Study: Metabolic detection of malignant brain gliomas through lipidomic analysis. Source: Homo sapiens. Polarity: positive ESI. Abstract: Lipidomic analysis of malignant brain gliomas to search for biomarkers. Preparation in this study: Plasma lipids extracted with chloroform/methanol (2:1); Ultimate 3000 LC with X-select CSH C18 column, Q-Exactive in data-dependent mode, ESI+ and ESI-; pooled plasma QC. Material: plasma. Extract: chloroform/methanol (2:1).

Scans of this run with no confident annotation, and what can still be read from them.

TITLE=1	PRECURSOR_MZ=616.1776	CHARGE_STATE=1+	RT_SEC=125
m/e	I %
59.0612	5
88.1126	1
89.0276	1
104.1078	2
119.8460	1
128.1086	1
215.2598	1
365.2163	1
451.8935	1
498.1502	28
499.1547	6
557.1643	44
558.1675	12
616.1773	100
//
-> Low-mass fragments fit 104.1078 C5H14NO+, 59.0612 C2H7N2+. No formula scored well. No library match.

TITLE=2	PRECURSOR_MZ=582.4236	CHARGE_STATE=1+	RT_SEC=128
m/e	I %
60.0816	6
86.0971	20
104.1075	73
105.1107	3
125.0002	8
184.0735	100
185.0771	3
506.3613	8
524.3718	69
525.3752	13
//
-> Low-mass fragments fit 104.1075 C5H14NO+, 86.0971 C5H12N+, 60.0816 C3H10N+. Often a marker: 104.1075 (choline); isomers are possible. No formula scored well. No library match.

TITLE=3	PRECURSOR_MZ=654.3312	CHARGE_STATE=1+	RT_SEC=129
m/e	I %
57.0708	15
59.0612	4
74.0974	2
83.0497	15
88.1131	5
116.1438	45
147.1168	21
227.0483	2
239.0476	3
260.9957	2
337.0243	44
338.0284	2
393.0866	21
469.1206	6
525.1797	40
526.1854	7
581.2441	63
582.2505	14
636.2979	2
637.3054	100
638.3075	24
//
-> Ion formula probably C33H54NO8P2+. A better scan would help confirm this.
Annotated peaks: 57.0708 = C4H9+; 83.0497 = C5H7O+; 147.1168 = C11H15+; 337.0243 = C11H15O8P2+; 393.0866 = C15H23O8P2+; 469.1206 = C21H27O8P2+; 525.1797 = C25H35O8P2+; 581.2441 = C29H43O8P2+ (loss of C4H11N); 582.2505 = C29H44O8P2+•; 637.3054 = C33H51O8P2+ (loss of NH3)

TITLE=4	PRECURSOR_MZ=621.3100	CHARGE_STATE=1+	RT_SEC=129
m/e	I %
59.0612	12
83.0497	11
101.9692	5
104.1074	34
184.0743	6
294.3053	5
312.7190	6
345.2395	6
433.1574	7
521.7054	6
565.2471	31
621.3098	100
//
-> Ion formula probably C33H51O7P2+. A better scan would help confirm this.

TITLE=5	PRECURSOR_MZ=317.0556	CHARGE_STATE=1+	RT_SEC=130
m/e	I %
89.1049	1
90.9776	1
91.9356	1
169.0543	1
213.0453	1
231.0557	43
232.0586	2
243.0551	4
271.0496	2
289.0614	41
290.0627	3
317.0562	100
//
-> Neutral losses: CO to 289.0614, C2H2O3 to 243.0551, C3H2O3 to 231.0557. Formula candidates: C10H13N4O6S+ (score 0.34, explains 68%). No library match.

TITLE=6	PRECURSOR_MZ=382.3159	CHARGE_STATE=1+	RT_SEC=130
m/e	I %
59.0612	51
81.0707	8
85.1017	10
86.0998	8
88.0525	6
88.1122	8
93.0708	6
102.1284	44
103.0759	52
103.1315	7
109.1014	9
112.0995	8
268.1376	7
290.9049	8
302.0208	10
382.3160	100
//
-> Low-mass fragments fit 109.1014 C8H13+, 102.1284 C6H16N+, 93.0708 C7H9+, 88.1122 C5H14N+, 85.1017 C6H13+, 81.0707 C6H9+, 59.0612 C2H7N2+. No formula scored well. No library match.

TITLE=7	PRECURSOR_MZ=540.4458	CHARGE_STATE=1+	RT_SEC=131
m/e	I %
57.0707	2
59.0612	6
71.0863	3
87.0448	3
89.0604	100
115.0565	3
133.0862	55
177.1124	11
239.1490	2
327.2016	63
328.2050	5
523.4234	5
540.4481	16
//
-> Tentatively CCCCCCCCCCCCCCOCCOCCOCCOCCOCCOCCOCCO or a related isomer (C28H58O8, [M+NH4]+).
Annotated peaks: 327.2016 = C14H31O8+; 523.4234 = C28H59O8+ (loss of NH3); 540.4481 = precursor
Ranked candidates for C28H58O8 [M+NH4]+: CCCCCCCCCCCCCCOCCOCCOCCOCCOCCOCCOCCO (61%); something else (39%)

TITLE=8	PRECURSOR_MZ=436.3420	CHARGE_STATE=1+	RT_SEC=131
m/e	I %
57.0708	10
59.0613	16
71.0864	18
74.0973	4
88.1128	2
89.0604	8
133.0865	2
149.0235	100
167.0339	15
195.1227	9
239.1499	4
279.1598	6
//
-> Likely formula C26H42O4 ([M+NH4]+, ion C26H46NO4+). Class: Benzene and substituted derivatives.
Annotated peaks: 57.0708 = C4H9+; 71.0864 = C5H11+; 149.0235 = C8H5O3+; 167.0339 = C8H7O4+; 279.1598 = C16H23O4+

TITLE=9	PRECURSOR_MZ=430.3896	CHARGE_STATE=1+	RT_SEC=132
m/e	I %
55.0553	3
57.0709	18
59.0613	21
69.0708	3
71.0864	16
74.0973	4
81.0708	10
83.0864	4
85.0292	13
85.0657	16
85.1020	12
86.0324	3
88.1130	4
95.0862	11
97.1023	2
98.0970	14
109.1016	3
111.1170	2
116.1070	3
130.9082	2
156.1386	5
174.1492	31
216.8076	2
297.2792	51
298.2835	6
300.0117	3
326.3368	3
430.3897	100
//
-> Likely formula C25H51NO4 ([M+H]+, ion C25H52NO4+). Class: Fatty Acyls.
Annotated peaks: 55.0553 = C4H7+; 57.0709 = C4H9+; 69.0708 = C5H9+; 71.0864 = C5H11+; 74.0973 = C4H12N+; 81.0708 = C6H9+; 83.0864 = C6H11+; 85.0292 = C4H5O2+; 85.0657 = C5H9O+; 85.1020 = C6H13+; 88.1130 = C5H14N+; 95.0862 = C7H11+; 97.1023 = C7H13+; 98.0970 = C6H12N+; 109.1016 = C8H13+; 111.1170 = C8H15+; 116.1070 = C6H14NO+; 156.1386 = C9H18NO+; 174.1492 = C9H20NO2+; 297.2792 = C19H37O2+; 430.3897 = precursor

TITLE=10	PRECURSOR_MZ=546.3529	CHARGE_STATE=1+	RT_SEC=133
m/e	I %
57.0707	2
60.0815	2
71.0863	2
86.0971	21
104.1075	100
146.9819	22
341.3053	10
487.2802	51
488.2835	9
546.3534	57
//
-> Likely formula C26H54NO7P ([M+Na]+, ion C26H54NNaO7P+). Class: Glycerophospholipids.
Annotated peaks: 86.0971 = C5H12N+; 104.1075 = C5H14NO+; 146.9819 = C2H5NaO4P+; 341.3053 = C21H41O3+; 487.2802 = C23H45NaO7P+ (loss of C3H9N); 546.3534 = precursor

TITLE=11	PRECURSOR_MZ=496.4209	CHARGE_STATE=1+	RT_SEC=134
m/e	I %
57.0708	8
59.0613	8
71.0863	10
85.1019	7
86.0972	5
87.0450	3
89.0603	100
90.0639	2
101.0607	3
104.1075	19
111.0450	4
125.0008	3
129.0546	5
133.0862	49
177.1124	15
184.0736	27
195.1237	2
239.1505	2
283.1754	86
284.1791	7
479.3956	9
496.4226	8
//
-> Likely formula C26H54O7 ([M+NH4]+, ion C26H58NO7+).
Annotated peaks: 57.0708 = C4H9+; 71.0863 = C5H11+; 85.1019 = C6H13+; 129.0546 = C6H9O3+; 283.1754 = C12H27O7+; 479.3956 = C26H55O7+ (loss of NH3); 496.4226 = precursor
Ranked candidates for C26H54O7 [M+NH4]+: 3,6,9,12,15,18-Hexaoxadotriacontan-1-ol, CCCCCCCCCCCCCCOCCOCCOCCOCCOCCOCCO (30%); CCCCCCCCCCCCC(C)OCCOCCOCCOCCOCCOCCO (in silico) (7%); something else (63%)

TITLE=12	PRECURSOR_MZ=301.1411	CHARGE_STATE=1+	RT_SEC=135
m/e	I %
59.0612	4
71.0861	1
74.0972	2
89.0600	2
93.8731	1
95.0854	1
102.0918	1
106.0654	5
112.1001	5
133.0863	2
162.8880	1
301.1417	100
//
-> Low-mass fragments fit 106.0654 C7H8N+, 95.0854 C7H11+, 89.0600 C4H9O2+, 74.0972 C4H12N+, 71.0861 C5H11+, 59.0612 C2H7N2+. Often a marker: 89.0600 (polyethylene glycol unit); isomers are possible. No formula scored well. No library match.

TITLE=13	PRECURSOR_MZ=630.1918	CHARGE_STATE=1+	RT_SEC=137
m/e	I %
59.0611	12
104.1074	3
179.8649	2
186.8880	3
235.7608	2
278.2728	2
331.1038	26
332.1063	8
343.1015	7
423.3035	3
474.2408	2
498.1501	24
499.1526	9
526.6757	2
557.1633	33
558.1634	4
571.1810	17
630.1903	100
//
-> Neutral losses: C5H8O4 to 498.1501. Low-mass fragments fit 104.1074 C5H14NO+, 59.0611 C2H7N2+. No formula scored well. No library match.

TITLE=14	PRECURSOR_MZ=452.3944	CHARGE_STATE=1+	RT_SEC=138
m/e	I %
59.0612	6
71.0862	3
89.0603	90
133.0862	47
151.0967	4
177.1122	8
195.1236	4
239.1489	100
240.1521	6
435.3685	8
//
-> [M+NH4]+ of C24H50O6; probably CCCCCCCCCCCCCCOCCOCCOCCOCCOCCO or a near isomer. Class: Organooxygen compounds.
Annotated peaks: 151.0967 = C6H15O4+; 239.1489 = C10H23O6+; 435.3685 = C24H51O6+ (loss of NH3)
Ranked candidates for C24H50O6 [M+NH4]+: CCCCCCCCCCCCCCOCCOCCOCCOCCOCCO (75%); something else (25%)

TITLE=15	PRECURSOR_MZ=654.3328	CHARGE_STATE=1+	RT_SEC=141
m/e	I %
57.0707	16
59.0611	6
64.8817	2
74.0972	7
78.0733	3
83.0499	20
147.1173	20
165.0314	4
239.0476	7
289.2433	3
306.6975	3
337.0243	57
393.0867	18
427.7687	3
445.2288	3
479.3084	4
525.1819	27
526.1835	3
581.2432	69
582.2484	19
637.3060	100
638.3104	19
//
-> Ion formula probably C33H54NO8P2+.
Annotated peaks: 57.0707 = C4H9+; 83.0499 = C5H7O+; 147.1173 = C11H15+; 239.0476 = C11H12O4P+; 337.0243 = C11H15O8P2+; 393.0867 = C15H23O8P2+; 525.1819 = C25H35O8P2+; 581.2432 = C29H43O8P2+ (loss of C4H11N); 637.3060 = C33H51O8P2+ (loss of NH3)
Ranked candidates for C33H50O8P2 [M+NH4]+: CC(C)(C)c1ccc(OP2(=O)OCC3(CO2)COP(=O)(Oc2ccc(C(C)(C)C)cc2C(C)(C)C)OC3)c(C(C)(C)C)c1 (51%); something else (49%)

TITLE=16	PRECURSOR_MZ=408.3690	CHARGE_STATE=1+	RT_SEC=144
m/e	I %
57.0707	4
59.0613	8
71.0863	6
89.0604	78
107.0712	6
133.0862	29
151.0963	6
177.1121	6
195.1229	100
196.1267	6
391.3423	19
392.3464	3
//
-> Tentatively 2-[2-[2-(2-tetradecoxyethoxy)ethoxy]ethoxy]ethanol, CCCCCCCCCCCCCCOCCOCCOCCOCCO or a related isomer (C22H46O5, [M+NH4]+). Class: Organooxygen compounds.
Annotated peaks: 57.0707 = C4H9+; 71.0863 = C5H11+; 107.0712 = C4H11O3+; 151.0963 = C6H15O4+; 195.1229 = C8H19O5+; 391.3423 = C22H47O5+ (loss of NH3)
Ranked candidates for C22H46O5 [M+NH4]+: 2-[2-[2-(2-tetradecoxyethoxy)ethoxy]ethoxy]ethanol, CCCCCCCCCCCCCCOCCOCCOCCOCCO (68%); something else (32%)

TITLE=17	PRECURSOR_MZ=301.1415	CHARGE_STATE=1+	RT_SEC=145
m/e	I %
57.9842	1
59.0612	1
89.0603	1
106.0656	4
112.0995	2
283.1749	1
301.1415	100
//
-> Low-mass fragments fit 106.0656 C7H8N+, 89.0603 C4H9O2+, 59.0612 C2H7N2+. Often a marker: 89.0603 (polyethylene glycol unit); isomers are possible. No formula scored well. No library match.

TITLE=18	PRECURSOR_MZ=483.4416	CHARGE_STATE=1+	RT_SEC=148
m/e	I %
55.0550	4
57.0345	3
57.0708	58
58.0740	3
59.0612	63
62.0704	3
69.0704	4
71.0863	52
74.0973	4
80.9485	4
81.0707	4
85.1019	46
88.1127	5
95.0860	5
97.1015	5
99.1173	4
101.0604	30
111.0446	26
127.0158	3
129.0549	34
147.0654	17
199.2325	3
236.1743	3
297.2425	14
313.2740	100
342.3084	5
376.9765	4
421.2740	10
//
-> Likely formula C30H58O4 ([M+H]+, ion C30H59O4+). Class: Fatty Acyls. A better scan would help confirm this.
Annotated peaks: 57.0708 = C4H9+; 69.0704 = C5H9+; 71.0863 = C5H11+; 81.0707 = C6H9+; 85.1019 = C6H13+; 95.0860 = C7H11+; 97.1015 = C7H13+; 99.1173 = C7H15+; 101.0604 = C5H9O2+; 111.0446 = C6H7O2+; 129.0549 = C6H9O3+; 147.0654 = C6H11O4+; 297.2425 = C18H33O3+; 313.2740 = C19H37O3+
Ranked candidates for C30H58O4 [M+H]+: bis(10-methylundecyl) hexanedioate, CC(C)CCCCCCCCCOC(=O)CCCCC(=O)OCCCCCCCCCC(C)C (21%); didodecyl hexanedioate, CCCCCCCCCCCCOC(=O)CCCCC(=O)OCCCCCCCCCCCC (8%); bis(2-ethyldecyl) hexanedioate, CCCCCCCCC(CC)COC(=O)CCCCC(=O)OCC(CC)CCCCCCCC (4%); bis(2-butyloctyl) hexanedioate, CCCCCCC(CCCC)COC(=O)CCCCC(=O)OCC(CCCC)CCCCCC (4%); something else (63%)

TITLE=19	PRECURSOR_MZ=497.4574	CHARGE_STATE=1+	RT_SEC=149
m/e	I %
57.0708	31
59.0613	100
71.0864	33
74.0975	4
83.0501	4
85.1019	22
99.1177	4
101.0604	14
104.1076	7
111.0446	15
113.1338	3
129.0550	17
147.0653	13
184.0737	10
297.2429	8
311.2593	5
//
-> The ion is C31H61O4+. Class: Fatty Acyls.
Annotated peaks: 57.0708 = C4H9+; 71.0864 = C5H11+; 85.1019 = C6H13+; 101.0604 = C5H9O2+; 111.0446 = C6H7O2+; 129.0550 = C6H9O3+; 147.0653 = C6H11O4+; 297.2429 = C18H33O3+; 311.2593 = C19H35O3+
